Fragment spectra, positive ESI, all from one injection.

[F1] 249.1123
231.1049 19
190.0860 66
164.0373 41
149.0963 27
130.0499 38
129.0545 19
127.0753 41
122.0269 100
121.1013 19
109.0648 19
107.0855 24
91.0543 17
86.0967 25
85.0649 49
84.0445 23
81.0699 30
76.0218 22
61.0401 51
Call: Fragments with one fitting formula: 149.0963 C10H13O+, 129.0545 C6H9O3+, 127.0753 C7H11O2+, 121.1013 C9H13+, 109.0648 C7H9O+, 107.0855 C8H11+, 91.0543 C7H7+, 86.0967 C5H12N+, 85.0649 C5H9O+, 84.0445 C4H6NO+, 81.0699 C6H9+. Commonly read as 91.0543 (benzyl or tropylium), 86.0967 (leucine or isoleucine immonium), 84.0445 (glutamate or glutamine fragment), though other structures fit. Formula: undetermined. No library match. Observed at 1.8 min.

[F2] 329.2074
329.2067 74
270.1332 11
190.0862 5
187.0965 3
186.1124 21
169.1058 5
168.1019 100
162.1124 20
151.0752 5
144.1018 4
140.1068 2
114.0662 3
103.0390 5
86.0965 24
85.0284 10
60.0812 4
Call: C16H29N2O5+; most likely C16H28N2O5 as [M+H]+. No structure assigned. (p = 0.81). Observed at 1.8 min.
Assigned peaks: 85.0284 = C4H5O2+ | 86.0965 = C5H12N+ | 103.0390 = C4H7O3+ | 151.0752 = C9H11O2+ | 162.1124 = C7H16NO3+ | 168.1019 = C9H14NO2+ | 186.1124 = C9H16NO3+ | 270.1332 = C13H20NO5+ (C3H9N lost) | 329.2067 = precursor
Structure candidates for C16H28N2O5 [M+H]+, most likely first: C[N+](C)(C)CC(CC(=O)[O-])OC(=O)CCC(=O)N1CCCCC1 (in silico), p=0.18 | something else, p=0.82

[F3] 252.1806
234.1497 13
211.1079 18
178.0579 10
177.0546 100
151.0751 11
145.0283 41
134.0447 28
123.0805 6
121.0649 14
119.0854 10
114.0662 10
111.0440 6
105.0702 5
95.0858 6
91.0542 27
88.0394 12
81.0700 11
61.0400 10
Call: Best ion formula, uncertain: C11H26NO5+. This ion alone may not settle the call. Much of the strong signal is not assigned to this ion. Observed at 1.8 min.

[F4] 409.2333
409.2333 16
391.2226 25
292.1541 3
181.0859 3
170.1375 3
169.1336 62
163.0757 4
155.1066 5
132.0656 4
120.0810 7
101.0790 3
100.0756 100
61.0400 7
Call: Mass differences fit H2O to 391.2226. Candidate ion formulas, none certain: C21H33N2O6+, score 0.80. Top candidate: [M+H]+ of C21H32N2O6. Assuming C21H33N2O6+: fragment formulas: 391.2226 C21H31N2O5+, 169.1336 C9H17N2O+, 163.0757 C10H11O2+, 155.1066 C9H15O2+, 120.0810 C8H10N+, 100.0756 C5H10NO+. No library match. Observed at 1.8 min.

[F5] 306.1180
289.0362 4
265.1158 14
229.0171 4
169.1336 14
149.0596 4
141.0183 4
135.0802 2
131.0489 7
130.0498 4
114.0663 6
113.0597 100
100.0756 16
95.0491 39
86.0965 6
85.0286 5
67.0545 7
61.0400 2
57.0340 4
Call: Candidate ion formulas, none certain: C12H20NO8+, score 0.88. Assuming C12H20NO8+: fragments: 149.0596 C9H9O2+, 141.0183 C6H5O4+, 131.0489 C9H7O+, 113.0597 C6H9O2+, 95.0491 C6H7O+, 85.0286 C4H5O2+, 67.0545 C5H7+. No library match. Observed at 1.8 min.

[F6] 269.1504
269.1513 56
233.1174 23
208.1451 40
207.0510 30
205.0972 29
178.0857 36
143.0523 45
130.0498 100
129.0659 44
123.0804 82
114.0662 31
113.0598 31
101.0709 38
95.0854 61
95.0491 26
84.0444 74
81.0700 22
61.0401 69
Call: Candidate ion formulas, none certain: C13H21N2O4+, score 0.67. Top candidate: [M+H]+ of C13H20N2O4. Assuming C13H21N2O4+: main product ions: 205.0972 C11H13N2O2+, 178.0857 C10H12NO2+, 130.0498 C5H8NO3+, 129.0659 C5H9N2O2+, 123.0804 C8H11O+, 113.0598 C6H9O2+, 101.0709 C4H9N2O+, 95.0854 C7H11+, 95.0491 C6H7O+, 84.0444 C4H6NO+, 81.0700 C6H9+. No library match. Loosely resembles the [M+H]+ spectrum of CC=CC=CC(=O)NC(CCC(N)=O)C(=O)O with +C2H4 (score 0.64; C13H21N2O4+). Observed at 1.8 min.

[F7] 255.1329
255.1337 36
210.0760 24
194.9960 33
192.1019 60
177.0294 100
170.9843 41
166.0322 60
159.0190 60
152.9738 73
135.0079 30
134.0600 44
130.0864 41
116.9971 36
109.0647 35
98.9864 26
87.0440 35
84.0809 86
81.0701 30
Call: C12H19N2O4+; most likely C12H18N2O4 as [M+H]+. No structure assigned. (p = 0.76). Observed at 1.8 min.
Assigned peaks: 81.0701 = C6H9+ | 84.0809 = C5H10N+ | 87.0440 = C4H7O2+ | 109.0647 = C7H9O+ | 130.0864 = C6H12NO2+ | 134.0600 = C8H8NO+ | 192.1019 = C11H14NO2+ (CH5NO2 lost) | 210.0760 = C10H12NO4+ (C2H7N lost) | 255.1337 = precursor
Structure candidates for C12H18N2O4 [M+H]+, most likely first: CCC=CC=CC(=O)NC(CCC(N)=O)C(=O)O (in silico), p=0.12 | something else, p=0.88

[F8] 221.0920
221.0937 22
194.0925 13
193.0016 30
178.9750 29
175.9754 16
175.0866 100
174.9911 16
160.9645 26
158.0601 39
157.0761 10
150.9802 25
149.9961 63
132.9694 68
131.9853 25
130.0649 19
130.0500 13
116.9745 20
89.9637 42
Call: C11H13N2O3+; most likely C11H12N2O3 as [M+H]+. No structure assigned. Much of the strong signal is not assigned to this ion. Observed at 1.9 min.

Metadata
Organism or sample type: Homo sapiens
Acquired on: Q Exactive
Preparation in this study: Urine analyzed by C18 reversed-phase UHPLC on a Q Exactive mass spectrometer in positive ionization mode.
Method: C18 RP-UHPLC positive mode, Q Exactive
Clinical group: type 1 diabetes
Material: urine
Study: SEED Grants - - Urine
Tags: GNPS, Urine, SEED Grants, Metabolomics
